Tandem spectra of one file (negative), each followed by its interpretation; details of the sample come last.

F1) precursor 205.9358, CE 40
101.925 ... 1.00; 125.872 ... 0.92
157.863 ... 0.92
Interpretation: Reads as inorganic or metal-containing ion. (p = 0.80). Eluted at 3.1 min.

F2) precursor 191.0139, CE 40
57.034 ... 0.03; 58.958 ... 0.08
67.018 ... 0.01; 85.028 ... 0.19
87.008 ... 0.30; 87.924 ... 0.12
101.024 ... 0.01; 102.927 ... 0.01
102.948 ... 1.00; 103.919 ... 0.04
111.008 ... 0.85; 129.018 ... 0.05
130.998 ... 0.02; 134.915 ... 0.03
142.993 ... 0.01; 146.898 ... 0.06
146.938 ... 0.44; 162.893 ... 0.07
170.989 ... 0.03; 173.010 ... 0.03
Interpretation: Unknown. The spectrum may be mixed. Eluted at 3.1 min.

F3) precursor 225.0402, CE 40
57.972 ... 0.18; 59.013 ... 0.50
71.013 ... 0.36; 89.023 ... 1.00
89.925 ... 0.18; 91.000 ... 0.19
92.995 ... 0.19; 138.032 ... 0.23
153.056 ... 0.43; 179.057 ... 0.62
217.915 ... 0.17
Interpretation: Best ion formula, uncertain: C10H9O6-. This scan alone may not settle the call. The spectrum may be mixed. Eluted at 3.1 min.

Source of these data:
Organism: Triticum aestivum
MS platform: Thermo Q Exactive HF-X Orbitrap
Strain: Zhengmai 7698
Method: negative polarity, C18
Material: grain
Extract: 80% methanol
Sample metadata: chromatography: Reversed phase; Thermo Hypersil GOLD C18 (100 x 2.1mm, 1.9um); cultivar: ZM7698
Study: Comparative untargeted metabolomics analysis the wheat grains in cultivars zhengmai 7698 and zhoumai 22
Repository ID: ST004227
